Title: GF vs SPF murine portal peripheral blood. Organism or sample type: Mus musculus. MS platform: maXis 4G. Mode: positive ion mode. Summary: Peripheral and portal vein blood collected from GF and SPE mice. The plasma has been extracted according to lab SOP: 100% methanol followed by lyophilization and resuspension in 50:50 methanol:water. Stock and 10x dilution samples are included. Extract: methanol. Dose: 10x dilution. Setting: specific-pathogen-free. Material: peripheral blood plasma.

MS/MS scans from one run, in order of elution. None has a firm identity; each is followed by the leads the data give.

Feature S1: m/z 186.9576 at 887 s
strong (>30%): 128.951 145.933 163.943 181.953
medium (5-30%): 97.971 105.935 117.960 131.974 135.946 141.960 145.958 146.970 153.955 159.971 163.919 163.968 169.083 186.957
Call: Likely inorganic or metal-containing ion. (p = 0.80)

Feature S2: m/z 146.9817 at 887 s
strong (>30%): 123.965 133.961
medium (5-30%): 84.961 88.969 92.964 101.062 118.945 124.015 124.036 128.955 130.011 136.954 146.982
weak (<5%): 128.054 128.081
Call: Likely inorganic or metal-containing ion. (p = 0.80)

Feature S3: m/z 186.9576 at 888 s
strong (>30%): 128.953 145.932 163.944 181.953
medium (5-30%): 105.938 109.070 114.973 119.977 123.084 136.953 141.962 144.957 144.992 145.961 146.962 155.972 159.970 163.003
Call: Likely inorganic or metal-containing ion. (p = 0.80)

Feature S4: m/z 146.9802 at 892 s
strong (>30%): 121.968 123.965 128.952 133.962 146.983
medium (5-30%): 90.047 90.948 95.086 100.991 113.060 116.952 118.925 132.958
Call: Likely inorganic or metal-containing ion. (p = 0.65)

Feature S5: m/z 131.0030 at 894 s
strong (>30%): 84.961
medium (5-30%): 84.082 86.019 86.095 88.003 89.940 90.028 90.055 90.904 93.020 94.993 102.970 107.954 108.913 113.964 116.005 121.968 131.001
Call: Likely inorganic or metal-containing ion. (p = 0.80)
